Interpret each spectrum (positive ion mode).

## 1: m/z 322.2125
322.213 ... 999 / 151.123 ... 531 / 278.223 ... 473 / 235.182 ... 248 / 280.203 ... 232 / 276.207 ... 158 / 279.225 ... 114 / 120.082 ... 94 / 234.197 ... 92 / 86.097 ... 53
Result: Composition C17H28N3O3+; not identified further. This scan alone may not settle the call. RT 2.7 min.
Assigned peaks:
  86.097 C5H12N+
  151.123 C9H15N2+
  234.197 C14H24N3+ loss of C3H4O3
  276.207 C16H26N3O+ loss of CH2O2
  278.223 C16H28N3O+ loss of CO2
  322.213 C17H28N3O3+ (precursor)

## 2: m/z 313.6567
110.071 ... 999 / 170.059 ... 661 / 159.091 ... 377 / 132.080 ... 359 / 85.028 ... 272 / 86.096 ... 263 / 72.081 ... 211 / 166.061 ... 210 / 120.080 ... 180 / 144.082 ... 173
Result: By mass alone: 86.096 C5H12N+, 85.028 C4H5O2+, 72.081 C4H10N+. Commonly read as 86.096 (leucine or isoleucine immonium), though other structures fit. RT 2.7 min.

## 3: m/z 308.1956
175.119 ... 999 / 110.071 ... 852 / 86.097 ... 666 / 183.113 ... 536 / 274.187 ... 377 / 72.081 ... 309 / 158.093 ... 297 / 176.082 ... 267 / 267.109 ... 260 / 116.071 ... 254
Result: Ion formula probably C16H26N3O3+. This scan alone may not settle the call. RT 2.7 min.
Assigned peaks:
  72.081 C4H10N+
  86.097 C5H12N+
  110.071 C5H8N3+
  116.071 C5H10NO2+
  183.113 C9H15N2O2+

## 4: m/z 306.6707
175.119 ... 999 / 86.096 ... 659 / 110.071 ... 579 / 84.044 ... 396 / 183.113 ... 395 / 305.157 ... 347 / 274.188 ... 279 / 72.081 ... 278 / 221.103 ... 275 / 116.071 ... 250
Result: By mass alone: 86.096 C5H12N+, 84.044 C4H6NO+, 72.081 C4H10N+. Commonly read as 86.096 (leucine or isoleucine immonium), 84.044 (glutamate or glutamine fragment), though other structures fit. RT 2.7 min.

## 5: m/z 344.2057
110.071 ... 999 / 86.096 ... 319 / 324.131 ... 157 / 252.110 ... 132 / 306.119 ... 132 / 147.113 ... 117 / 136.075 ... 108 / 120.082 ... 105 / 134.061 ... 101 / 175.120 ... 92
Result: By mass alone: 147.113 C6H15N2O2+, 86.096 C5H12N+. Commonly read as 86.096 (leucine or isoleucine immonium), though other structures fit. RT 2.7 min.

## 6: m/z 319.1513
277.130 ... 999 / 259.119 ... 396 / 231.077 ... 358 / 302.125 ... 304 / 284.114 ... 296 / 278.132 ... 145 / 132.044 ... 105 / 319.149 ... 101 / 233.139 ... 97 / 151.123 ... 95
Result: Ion formula probably C14H19N6O3+. This scan alone may not settle the call. RT 2.7 min.
Assigned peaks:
  132.044 C8H6NO+
  151.123 C9H15N2+
  231.077 C12H11N2O3+ loss of C2H8N4
  233.139 C12H17N4O+ loss of C2H2N2O2
  259.119 C13H15N4O2+ loss of CH4N2O
  277.130 C13H17N4O3+ loss of CH2N2
  284.114 C14H14N5O2+ loss of H2O + NH3
  302.125 C14H16N5O3+ loss of NH3
  319.149 C14H19N6O3+ (precursor)

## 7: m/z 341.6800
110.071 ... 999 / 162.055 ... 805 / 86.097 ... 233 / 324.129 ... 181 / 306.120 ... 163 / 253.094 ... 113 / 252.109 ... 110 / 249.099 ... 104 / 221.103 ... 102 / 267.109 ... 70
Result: By mass alone: 110.071 C5H8N3+, 86.097 C5H12N+. Commonly read as 110.071 (histidine immonium), 86.097 (leucine or isoleucine immonium), though other structures fit. RT 2.7 min.

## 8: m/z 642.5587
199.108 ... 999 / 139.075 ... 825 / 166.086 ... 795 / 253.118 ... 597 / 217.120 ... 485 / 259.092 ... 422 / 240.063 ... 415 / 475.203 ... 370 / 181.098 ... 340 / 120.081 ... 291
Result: By mass alone: 139.075 C8H11O2+, 120.081 C8H10N+. Commonly read as 120.081 (phenylalanine immonium), though other structures fit. RT 2.7 min.

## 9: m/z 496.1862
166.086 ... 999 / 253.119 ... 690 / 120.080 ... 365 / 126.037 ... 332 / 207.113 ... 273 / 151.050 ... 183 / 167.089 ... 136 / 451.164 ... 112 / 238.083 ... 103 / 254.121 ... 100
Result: Mass differences fit CH3NO to 451.164. By mass alone: 166.086 C9H12NO2+, 120.080 C8H10N+. Commonly read as 120.080 (phenylalanine immonium), though other structures fit. RT 2.7 min.

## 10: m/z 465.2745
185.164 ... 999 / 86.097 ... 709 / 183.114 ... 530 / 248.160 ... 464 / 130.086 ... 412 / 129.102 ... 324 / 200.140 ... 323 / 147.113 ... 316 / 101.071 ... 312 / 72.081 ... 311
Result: By mass alone: 129.102 C6H13N2O+, 101.071 C4H9N2O+, 86.097 C5H12N+, 72.081 C4H10N+. Commonly read as 86.097 (leucine or isoleucine immonium), though other structures fit. RT 2.8 min.

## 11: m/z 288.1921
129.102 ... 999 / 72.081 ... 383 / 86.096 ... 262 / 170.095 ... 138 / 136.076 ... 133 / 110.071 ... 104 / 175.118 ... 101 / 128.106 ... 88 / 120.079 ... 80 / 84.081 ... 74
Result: C13H26N3O4+; most likely C13H25N3O4 as [M+H]+. No structure assigned. RT 2.8 min.
Assigned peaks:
  72.081 C4H10N+
  84.081 C5H10N+
  86.096 C5H12N+
  110.071 C5H8N3+
  129.102 C6H13N2O+
  136.076 C8H10NO+

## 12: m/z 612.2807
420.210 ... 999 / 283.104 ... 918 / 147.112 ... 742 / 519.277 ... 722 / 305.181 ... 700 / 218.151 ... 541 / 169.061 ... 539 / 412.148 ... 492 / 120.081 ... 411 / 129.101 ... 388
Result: By mass alone: 147.112 C6H15N2O2+, 120.081 C8H10N+. Commonly read as 120.081 (phenylalanine immonium), though other structures fit. RT 2.8 min.

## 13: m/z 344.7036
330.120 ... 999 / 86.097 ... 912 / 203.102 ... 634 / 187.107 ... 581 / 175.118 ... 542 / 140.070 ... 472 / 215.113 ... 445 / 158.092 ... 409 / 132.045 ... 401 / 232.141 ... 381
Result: By mass alone: 86.097 C5H12N+. Commonly read as 86.097 (leucine or isoleucine immonium), though other structures fit. RT 2.8 min.

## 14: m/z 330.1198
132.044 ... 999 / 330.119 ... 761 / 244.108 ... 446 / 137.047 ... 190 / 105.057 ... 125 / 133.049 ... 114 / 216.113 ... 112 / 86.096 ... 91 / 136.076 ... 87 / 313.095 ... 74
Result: C15H16N5O4+; most likely C15H15N5O4 as [M+H]+. No structure assigned. This scan alone may not settle the call. RT 2.8 min.
Assigned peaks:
  105.057 C7H7N+•
  132.044 C8H6NO+
  136.076 C8H10NO+
  137.047 C7H7NO2+•
  216.113 C12H14N3O+
  244.108 C13H14N3O2+ loss of C2H2N2O2
  330.119 C15H16N5O4+ (precursor)

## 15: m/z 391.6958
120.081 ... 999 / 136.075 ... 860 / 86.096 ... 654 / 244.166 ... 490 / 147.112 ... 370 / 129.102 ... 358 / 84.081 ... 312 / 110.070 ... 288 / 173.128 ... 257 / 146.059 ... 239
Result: By mass alone: 147.112 C6H15N2O2+, 120.081 C8H10N+, 86.096 C5H12N+, 84.081 C5H10N+. Commonly read as 120.081 (phenylalanine immonium), 86.096 (leucine or isoleucine immonium), 84.081 (lysine or pipecolate immonium), though other structures fit. RT 2.8 min.

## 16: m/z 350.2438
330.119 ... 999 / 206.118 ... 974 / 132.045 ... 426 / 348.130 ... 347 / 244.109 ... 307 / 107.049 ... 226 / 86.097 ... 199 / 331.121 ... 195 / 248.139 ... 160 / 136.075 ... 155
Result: C19H32N3O3+; most likely C19H31N3O3 as [M+H]+. No structure assigned. This scan alone may not settle the call. RT 2.8 min.
Structure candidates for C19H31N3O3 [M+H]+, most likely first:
  0.11 CCC(=O)NCCCCNCCCNC(=O)CCc1ccc(O)cc1 (in silico)
  0.89 none of these
Assigned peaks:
  86.097 C5H12N+
  107.049 C7H7O+
  132.045 C8H6NO+
  136.075 C8H10NO+
  206.118 C12H16NO2+
  248.139 C13H18N3O2+

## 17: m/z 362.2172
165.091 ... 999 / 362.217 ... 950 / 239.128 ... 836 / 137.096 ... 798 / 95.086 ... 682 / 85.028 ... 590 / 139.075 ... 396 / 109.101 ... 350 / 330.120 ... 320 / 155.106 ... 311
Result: Probably CAR 10:1;O3, C17H31NO7, as [M+H]+. RT 2.9 min.
Assigned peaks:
  85.028 C4H5O2+
  95.086 C7H11+
  109.101 C8H13+
  137.096 C9H13O+
  139.075 C8H11O2+
  155.106 C9H15O2+
  165.091 C10H13O2+
  362.217 C17H32NO7+ (precursor)

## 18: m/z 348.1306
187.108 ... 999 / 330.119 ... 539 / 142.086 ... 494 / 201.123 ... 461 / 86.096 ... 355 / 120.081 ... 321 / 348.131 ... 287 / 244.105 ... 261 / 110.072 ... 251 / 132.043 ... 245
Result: Ion formula probably C15H18N5O5+. Another ion of the same compound would help confirm this. RT 2.9 min.
Assigned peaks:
  86.096 C5H12N+
  110.072 C5H8N3+
  120.081 C8H10N+
  132.043 C8H6NO+
  142.086 C7H12NO2+
  330.119 C15H16N5O4+ loss of H2O
  348.131 C15H18N5O5+ (precursor)

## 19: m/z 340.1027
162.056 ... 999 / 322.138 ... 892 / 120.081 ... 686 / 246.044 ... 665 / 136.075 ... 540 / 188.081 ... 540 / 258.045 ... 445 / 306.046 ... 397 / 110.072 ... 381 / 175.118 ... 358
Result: Composition C15H18NO8+; not identified further. This scan alone may not settle the call. Some main peaks are unassigned, so the spectrum may be mixed. RT 2.9 min.

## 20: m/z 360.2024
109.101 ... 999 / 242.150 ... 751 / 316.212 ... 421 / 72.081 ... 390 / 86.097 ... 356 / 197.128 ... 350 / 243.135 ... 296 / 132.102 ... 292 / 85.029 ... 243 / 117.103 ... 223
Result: Ranked ion formulas (unconfirmed): C17H30NO7+ (59% of fragment height). Mass differences fit CO2 to 316.212. By mass alone: 132.102 C6H14NO2+, 109.101 C8H13+, 85.029 C4H5O2+, 72.081 C4H10N+. RT 2.9 min.

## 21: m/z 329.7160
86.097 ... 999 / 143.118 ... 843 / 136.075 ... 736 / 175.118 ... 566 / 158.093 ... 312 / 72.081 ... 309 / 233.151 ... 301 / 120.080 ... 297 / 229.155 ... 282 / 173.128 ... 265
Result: By mass alone: 86.097 C5H12N+, 72.081 C4H10N+. Commonly read as 86.097 (leucine or isoleucine immonium), though other structures fit. RT 3.0 min.

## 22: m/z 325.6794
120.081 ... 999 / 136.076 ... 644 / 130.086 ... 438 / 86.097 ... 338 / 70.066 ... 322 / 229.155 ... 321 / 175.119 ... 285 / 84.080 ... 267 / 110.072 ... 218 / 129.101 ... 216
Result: By mass alone: 120.081 C8H10N+, 84.080 C5H10N+. Commonly read as 120.081 (phenylalanine immonium), 84.080 (lysine or pipecolate immonium), though other structures fit. RT 3.0 min.

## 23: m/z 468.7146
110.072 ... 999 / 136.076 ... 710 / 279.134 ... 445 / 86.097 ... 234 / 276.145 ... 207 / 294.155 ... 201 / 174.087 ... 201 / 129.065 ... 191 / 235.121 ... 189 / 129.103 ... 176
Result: By mass alone: 174.087 C6H12N3O3+, 136.076 C8H10NO+, 129.065 C5H9N2O2+, 86.097 C5H12N+. Commonly read as 136.076 (tyrosine immonium), 86.097 (leucine or isoleucine immonium), though other structures fit. RT 3.0 min.

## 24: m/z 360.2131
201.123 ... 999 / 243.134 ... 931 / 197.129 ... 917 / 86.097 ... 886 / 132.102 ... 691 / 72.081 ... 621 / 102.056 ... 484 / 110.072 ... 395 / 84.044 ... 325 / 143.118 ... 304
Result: Tentatively Glu-Leu-Val, CC(C)CC(NC(=O)C(N)CCC(=O)O)C(=O)NC(C(=O)O)C(C)C or a related isomer (C16H29N3O6, [M+H]+). RT 3.0 min.
Structure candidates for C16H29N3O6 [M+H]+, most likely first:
  0.11 Val-Glu-Leu, CC(C)CC(NC(=O)C(CCC(=O)O)NC(=O)C(N)C(C)C)C(=O)O
  0.06 Glu-Leu-Val, CC(C)CC(NC(=O)C(N)CCC(=O)O)C(=O)NC(C(=O)O)C(C)C
  0.06 Val-Glu-Ile, CCC(C)C(NC(=O)C(CCC(=O)O)NC(=O)C(N)C(C)C)C(=O)O
  0.04 Glu-Val-Leu, CC(C)CC(NC(=O)C(NC(=O)C(N)CCC(=O)O)C(C)C)C(=O)O
  0.03 Glu-Ile-Val, CCC(C)C(NC(=O)C(N)CCC(=O)O)C(=O)NC(C(=O)O)C(C)C
  0.70 none of these
Assigned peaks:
  72.081 C4H10N+
  84.044 C4H6NO+
  102.056 C4H8NO2+
  110.072 C5H8N3+
  132.102 C6H14NO2+
  143.118 C7H15N2O+
  197.129 C10H17N2O2+
  201.123 C9H17N2O3+
  243.134 C11H19N2O4+

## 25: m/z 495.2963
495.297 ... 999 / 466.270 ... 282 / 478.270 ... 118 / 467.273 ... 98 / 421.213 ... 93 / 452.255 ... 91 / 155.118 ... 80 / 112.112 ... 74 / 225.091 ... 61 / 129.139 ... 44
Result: C28H39N4O4+; most likely C28H38N4O4 as [M+H]+. No structure assigned. Class: Macrolactams. RT 3.0 min.
Structure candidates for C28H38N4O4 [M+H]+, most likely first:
  0.17 O=C1CC2NCCCNCCCCN(CCCN1)C(=O)CCc1ccc(O)c(c1)Oc1ccc2cc1 (in silico)
  0.83 none of these
Assigned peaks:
  112.112 C7H14N+
  129.139 C7H17N2+
  155.118 C8H15N2O+
  225.091 C15H13O2+
  421.213 C25H29N2O4+ loss of C3H10N2
  452.255 C26H34N3O4+ loss of C2H5N
  466.270 C27H36N3O4+ loss of CH3N
  478.270 C28H36N3O4+ loss of NH3
  495.297 C28H39N4O4+ (precursor)

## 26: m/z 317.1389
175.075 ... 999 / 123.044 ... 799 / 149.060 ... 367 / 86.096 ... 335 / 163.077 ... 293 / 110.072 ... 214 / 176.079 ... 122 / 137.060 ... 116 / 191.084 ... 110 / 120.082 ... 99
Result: By mass alone: 137.060 C8H9O2+, 123.044 C7H7O2+, 86.096 C5H12N+. Commonly read as 86.096 (leucine or isoleucine immonium), though other structures fit. RT 3.0 min.

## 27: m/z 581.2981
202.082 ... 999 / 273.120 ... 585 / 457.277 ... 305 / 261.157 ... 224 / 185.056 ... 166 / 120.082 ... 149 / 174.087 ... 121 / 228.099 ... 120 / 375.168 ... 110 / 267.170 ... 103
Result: By mass alone: 174.087 C6H12N3O3+. RT 3.0 min.

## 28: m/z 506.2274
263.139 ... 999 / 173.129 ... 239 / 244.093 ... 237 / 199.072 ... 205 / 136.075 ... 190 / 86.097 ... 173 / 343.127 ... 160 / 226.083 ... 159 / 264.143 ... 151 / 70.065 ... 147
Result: By mass alone: 86.097 C5H12N+, 70.065 C4H8N+. Commonly read as 86.097 (leucine or isoleucine immonium), though other structures fit. RT 3.1 min.

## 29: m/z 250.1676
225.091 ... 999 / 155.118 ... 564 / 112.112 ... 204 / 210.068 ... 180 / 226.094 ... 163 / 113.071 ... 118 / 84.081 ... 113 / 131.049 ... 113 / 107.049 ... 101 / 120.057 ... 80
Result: By mass alone: 155.118 C8H15N2O+, 113.071 C5H9N2O+, 112.112 C7H14N+, 84.081 C5H10N+. RT 3.1 min.

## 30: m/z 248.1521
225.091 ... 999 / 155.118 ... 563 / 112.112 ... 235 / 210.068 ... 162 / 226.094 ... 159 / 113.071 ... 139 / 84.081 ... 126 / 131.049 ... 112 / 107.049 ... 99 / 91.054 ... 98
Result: By mass alone: 155.118 C8H15N2O+, 113.071 C5H9N2O+, 112.112 C7H14N+, 84.081 C5H10N+. RT 3.1 min.

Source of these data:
Species: Mus musculus
Acquired on: maXis
Preparation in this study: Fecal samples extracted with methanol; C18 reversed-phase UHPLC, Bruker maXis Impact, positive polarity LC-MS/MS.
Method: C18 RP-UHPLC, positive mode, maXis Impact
Material: feces
Extract: methanol
Title: SEED Mouse Fecal
